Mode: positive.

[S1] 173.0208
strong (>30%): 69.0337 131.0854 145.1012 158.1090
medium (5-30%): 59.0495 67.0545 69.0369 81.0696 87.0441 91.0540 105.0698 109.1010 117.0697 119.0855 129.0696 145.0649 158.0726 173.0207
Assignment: By mass alone: 69.0337 C4H5O+, 59.0495 C3H7O+. Formula: undetermined. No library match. RT = 285 s

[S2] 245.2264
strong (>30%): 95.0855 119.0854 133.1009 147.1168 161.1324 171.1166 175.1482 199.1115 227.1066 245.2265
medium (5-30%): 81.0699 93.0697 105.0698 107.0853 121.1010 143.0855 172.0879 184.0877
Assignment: The ion is C18H29+. RT = 342 s.
Assigned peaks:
- 81.0699 C6H9+
- 93.0697 C7H9+
- 95.0855 C7H11+
- 105.0698 C8H9+
- 107.0853 C8H11+
- 119.0854 C9H11+
- 133.1009 C10H13+
- 147.1168 C11H15+
- 161.1324 C12H17+
- 175.1482 C13H19+
- 245.2265 precursor

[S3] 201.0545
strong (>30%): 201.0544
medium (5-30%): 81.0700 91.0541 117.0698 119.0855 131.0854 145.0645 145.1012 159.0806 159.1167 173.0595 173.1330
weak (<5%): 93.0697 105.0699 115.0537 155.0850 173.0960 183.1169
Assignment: Precursor loses CO to 173.0595, C3H2O3 to 115.0537. By mass alone: 115.0537 C9H7+, 91.0541 C7H7+. Possible markers: 91.0541 (benzyl or tropylium). Formula: undetermined. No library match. RT = 273 s

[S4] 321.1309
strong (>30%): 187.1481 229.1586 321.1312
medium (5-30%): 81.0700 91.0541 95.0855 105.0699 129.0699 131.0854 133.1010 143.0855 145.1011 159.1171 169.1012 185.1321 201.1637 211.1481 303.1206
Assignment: Precursor loses H2O to 303.1206. Ranked ion formulas (unconfirmed): C21H21OS+ 0.89. If C21H21OS+: peaks explained: 303.1206 C21H19S+, 185.1321 C14H17+, 169.1012 C13H13+, 159.1171 C12H15+, 145.1011 C11H13+, 143.0855 C11H11+, 133.1010 C10H13+, 131.0854 C10H11+, 129.0699 C10H9+, 105.0699 C8H9+, 95.0855 C7H11+, 91.0541 C7H7+, 81.0700 C6H9+. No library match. RT = 273 s

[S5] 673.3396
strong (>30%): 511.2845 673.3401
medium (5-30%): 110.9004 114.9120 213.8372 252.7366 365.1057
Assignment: Ion formula probably C31H54NaO14+. Another ion of the same compound would help confirm this. RT = 322 s

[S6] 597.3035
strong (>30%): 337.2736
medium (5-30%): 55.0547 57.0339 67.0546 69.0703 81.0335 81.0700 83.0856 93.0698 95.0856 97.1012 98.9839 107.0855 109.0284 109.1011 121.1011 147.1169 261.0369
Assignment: Tentatively the lipid LPI 18:2 (C27H49O12P, [M+H]+). RT = 342 s.
Assigned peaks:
- 55.0547 C4H7+
- 57.0339 C3H5O+
- 67.0546 C5H7+
- 69.0703 C5H9+
- 81.0335 C5H5O+
- 81.0700 C6H9+
- 83.0856 C6H11+
- 93.0698 C7H9+
- 95.0856 C7H11+
- 97.1012 C7H13+
- 98.9839 H4O4P+
- 107.0855 C8H11+
- 109.0284 C6H5O2+
- 109.1011 C8H13+
- 147.1169 C11H15+
- 261.0369 C6H14O9P+
- 337.2736 C21H37O3+

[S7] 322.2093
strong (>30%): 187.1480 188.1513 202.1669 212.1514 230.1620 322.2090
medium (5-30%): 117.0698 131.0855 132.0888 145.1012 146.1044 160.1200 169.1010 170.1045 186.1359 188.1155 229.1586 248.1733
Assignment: The ion is C19H29O4+. The selected precursor is its M+1 isotope peak. RT = 258 s

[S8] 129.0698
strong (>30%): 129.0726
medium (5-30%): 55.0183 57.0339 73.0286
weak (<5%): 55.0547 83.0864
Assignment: Formula: undetermined. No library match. RT = 317 s

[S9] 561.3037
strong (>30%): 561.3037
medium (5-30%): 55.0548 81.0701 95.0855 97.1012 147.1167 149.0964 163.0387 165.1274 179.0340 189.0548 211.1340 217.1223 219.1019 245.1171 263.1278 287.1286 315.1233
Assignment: By mass alone: 165.1274 C11H17O+, 149.0964 C10H13O+, 147.1167 C11H15+, 97.1012 C7H13+, 95.0855 C7H11+, 81.0701 C6H9+. Formula: undetermined. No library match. RT = 363 s

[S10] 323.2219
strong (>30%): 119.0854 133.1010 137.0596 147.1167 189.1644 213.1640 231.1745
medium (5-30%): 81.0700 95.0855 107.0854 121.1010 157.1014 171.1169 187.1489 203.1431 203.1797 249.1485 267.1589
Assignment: Ion C19H31O4+, likely [M+H]+ of C19H30O4; structure open. RT = 288 s.
Assigned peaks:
- 81.0700 C6H9+
- 95.0855 C7H11+
- 107.0854 C8H11+
- 119.0854 C9H11+
- 133.1010 C10H13+
- 137.0596 C8H9O2+
- 147.1167 C11H15+
- 157.1014 C12H13+
- 171.1169 C13H15+
- 187.1489 C14H19+
- 189.1644 C14H21+
- 203.1431 C14H19O+
- 203.1797 C15H23+
- 213.1640 C16H21+
- 231.1745 C16H23O+
- 249.1485 C15H21O3+
- 267.1589 C15H23O4+

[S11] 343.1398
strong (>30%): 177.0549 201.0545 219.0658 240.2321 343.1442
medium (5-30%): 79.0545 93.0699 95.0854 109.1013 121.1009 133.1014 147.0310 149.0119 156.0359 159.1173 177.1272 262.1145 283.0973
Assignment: Ranked ion formulas (unconfirmed): C17H19N4O4+ 0.56. If right, neutral C17H18N4O4, [M+H]+. If C17H19N4O4+: assigned ions: 219.0658 C12H11O4+, 201.0545 C12H9O3+, 177.0549 C10H9O3+, 159.1173 C12H15+, 133.1014 C10H13+, 109.1013 C8H13+, 95.0854 C7H11+, 93.0699 C7H9+, 79.0545 C6H7+. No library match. RT = 302 s

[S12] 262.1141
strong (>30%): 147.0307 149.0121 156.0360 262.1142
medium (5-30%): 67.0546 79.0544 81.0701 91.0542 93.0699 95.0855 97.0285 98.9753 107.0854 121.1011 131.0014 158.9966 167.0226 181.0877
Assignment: By mass alone: 107.0854 C8H11+. Formula: undetermined. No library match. RT = 318 s

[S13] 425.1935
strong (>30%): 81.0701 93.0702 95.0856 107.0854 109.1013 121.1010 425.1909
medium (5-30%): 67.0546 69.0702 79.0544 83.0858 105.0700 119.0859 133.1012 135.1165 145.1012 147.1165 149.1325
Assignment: Ion formula probably C23H30NaO6+. RT = 364 s.
Assigned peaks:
- 67.0546 C5H7+
- 69.0702 C5H9+
- 79.0544 C6H7+
- 81.0701 C6H9+
- 83.0858 C6H11+
- 93.0702 C7H9+
- 95.0856 C7H11+
- 105.0700 C8H9+
- 107.0854 C8H11+
- 109.1013 C8H13+
- 119.0859 C9H11+
- 133.1012 C10H13+
- 135.1165 C10H15+
- 145.1012 C11H13+
- 147.1165 C11H15+
- 149.1325 C11H17+
- 425.1909 precursor

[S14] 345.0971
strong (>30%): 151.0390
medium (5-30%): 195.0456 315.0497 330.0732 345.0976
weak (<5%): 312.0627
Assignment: Ion formula probably C18H17O7+. RT = 307 s.
Assigned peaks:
- 151.0390 C8H7O3+
- 315.0497 C16H11O7+
- 345.0976 precursor

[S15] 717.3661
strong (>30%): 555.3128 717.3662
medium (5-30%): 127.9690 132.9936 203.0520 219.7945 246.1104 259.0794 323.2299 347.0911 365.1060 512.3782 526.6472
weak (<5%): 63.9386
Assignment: Ion formula probably C33H58NaO15+. RT = 290 s.
Assigned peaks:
- 203.0520 C6H12NaO6+
- 259.0794 C9H16NaO7+
- 347.0911 C21H15O5+
- 365.1060 C12H22NaO11+
- 555.3128 C27H48NaO10+
- 717.3662 precursor

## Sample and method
Source given for the study: environmental samples
Acquired on: Q Exactive
Preparation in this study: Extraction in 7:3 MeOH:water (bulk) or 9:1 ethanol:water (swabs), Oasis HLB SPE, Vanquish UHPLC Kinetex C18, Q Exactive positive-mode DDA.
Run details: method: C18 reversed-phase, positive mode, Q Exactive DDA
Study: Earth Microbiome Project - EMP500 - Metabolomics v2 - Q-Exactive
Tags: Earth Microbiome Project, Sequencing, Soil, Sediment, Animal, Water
